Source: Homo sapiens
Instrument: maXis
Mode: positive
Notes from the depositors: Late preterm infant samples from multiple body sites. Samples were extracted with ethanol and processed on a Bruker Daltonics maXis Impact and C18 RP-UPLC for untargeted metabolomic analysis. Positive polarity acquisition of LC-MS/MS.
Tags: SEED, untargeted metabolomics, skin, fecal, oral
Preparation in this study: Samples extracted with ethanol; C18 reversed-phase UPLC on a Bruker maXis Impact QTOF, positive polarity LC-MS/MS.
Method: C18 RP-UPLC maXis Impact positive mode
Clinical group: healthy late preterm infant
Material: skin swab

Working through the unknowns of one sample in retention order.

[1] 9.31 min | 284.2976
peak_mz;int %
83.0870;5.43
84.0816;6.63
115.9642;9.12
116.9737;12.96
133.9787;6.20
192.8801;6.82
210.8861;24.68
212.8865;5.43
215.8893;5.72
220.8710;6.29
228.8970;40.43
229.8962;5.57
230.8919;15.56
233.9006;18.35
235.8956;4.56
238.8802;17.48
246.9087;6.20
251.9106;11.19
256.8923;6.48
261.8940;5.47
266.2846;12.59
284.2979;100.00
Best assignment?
Reads as inorganic or metal-containing ion. Confidence 0.80.

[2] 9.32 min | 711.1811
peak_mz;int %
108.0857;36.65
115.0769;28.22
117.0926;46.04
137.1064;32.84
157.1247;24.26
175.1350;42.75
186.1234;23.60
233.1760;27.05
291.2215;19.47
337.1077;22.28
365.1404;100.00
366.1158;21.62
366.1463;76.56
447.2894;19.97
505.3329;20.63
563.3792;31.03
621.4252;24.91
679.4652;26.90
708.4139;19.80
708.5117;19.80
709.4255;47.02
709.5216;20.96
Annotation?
No formula scored well. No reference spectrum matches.

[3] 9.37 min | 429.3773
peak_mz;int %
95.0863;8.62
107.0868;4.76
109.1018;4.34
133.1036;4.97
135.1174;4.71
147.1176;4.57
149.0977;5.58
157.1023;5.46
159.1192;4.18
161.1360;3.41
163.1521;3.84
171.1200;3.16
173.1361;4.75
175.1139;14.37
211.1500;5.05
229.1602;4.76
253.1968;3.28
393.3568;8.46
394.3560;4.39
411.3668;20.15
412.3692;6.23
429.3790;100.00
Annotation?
[M+H]+ of C29H48O2; a weak lead is CCC(CCC(C)C1CCC2C3C(=O)C=C4CC(O)CCC4(C)C3CCC12C)C(C)C or something close to it. Class: Steroids and steroid derivatives. Confidence 0.51.
Assigned peaks: 95.0863 = C7H11+; 107.0868 = C8H11+; 109.1018 = C8H13+; 135.1174 = C10H15+; 147.1176 = C11H15+; 149.0977 = C10H13O+; 157.1023 = C12H13+; 175.1139 = C12H15O+; 211.1500 = C16H19+; 229.1602 = C16H21O+; 393.3568 = C29H45+ (loss of 2 H2O); 411.3668 = C29H47O+ (loss of H2O)
Candidates for C29H48O2 [M+H]+, with the chance of each: CCC(CCC(C)C1CCC2C3C(=O)C=C4CC(O)CCC4(C)C3CCC12C)C(C)C 35%; CCC(CCC(C)C1CCC2C3C(C=O)=C4CC(O)CCC4(C)C3CCC12C)C(C)C 7%; Stigmastane-3,6-dione, CCC(CCC(C)C1CCC2C3CC(=O)C4CC(=O)CCC4(C)C3CCC12C)C(C)C 5%; none of these 53%

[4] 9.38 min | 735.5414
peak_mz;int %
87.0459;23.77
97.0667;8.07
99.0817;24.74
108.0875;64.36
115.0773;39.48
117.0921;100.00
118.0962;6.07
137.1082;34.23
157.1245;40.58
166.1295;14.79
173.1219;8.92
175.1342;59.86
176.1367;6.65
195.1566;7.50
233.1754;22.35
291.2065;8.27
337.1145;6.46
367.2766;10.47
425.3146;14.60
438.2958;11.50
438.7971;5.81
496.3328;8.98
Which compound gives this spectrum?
Tentative composition C42H76N2O6P+. A better scan would help confirm this. Confidence 0.83.
Assigned peaks: 87.0459 = C4H7O2+; 97.0667 = C6H9O+; 99.0817 = C6H11O+; 115.0773 = C6H11O2+; 117.0921 = C6H13O2+; 157.1245 = C9H17O2+; 438.2958 = C21H45NO6P+

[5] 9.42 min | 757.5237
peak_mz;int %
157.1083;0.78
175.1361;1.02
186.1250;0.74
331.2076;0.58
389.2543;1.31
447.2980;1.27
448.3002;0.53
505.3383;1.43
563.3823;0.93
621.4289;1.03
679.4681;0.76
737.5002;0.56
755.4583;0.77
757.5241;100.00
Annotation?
Tentative composition C42H75N2NaO6P+. Another ion of the same compound would help confirm this. Confidence 0.87.
Assigned peaks: 186.1250 = C11H17NNa+; 757.5241 = C42H75N2NaO6P+ precursor

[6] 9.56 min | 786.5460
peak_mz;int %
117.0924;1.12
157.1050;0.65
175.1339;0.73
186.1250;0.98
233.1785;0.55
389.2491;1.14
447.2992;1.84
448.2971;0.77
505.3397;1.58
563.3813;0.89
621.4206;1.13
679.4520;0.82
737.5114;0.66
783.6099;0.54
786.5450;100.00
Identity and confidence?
Tentatively the lipid PC O-36:6 (C44H78NO7P, [M+Na]+). Another ion of the same compound would help confirm this. Confidence 0.68.
Assigned peaks: 117.0924 = C6H13O2+; 175.1339 = C9H19O3+; 186.1250 = C11H17NNa+; 786.5450 = C44H78NNaO7P+ precursor

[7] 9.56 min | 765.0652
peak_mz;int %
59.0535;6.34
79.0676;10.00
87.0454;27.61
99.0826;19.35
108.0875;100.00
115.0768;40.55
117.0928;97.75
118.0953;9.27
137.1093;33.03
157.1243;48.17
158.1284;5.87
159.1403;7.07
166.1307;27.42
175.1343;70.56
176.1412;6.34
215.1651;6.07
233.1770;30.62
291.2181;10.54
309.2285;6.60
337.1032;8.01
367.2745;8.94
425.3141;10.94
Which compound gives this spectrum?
Small ions: 157.1243 C9H17O2+, 137.1093 C8H13N2+, 87.0454 C4H7O2+. No formula scored well. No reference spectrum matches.

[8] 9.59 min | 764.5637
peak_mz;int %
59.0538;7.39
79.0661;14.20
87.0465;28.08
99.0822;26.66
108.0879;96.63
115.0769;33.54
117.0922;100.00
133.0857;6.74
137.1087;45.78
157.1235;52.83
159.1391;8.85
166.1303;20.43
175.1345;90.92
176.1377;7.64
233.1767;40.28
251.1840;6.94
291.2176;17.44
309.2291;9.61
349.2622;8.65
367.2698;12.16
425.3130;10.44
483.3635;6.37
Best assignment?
Tentative composition C44H79NO7P+. A better scan would help confirm this. Confidence 0.68.
Assigned peaks: 99.0822 = C6H11O+; 115.0769 = C6H11O2+; 117.0922 = C6H13O2+; 157.1235 = C9H17O2+; 159.1391 = C9H19O2+; 175.1345 = C9H19O3+; 233.1767 = C12H25O4+
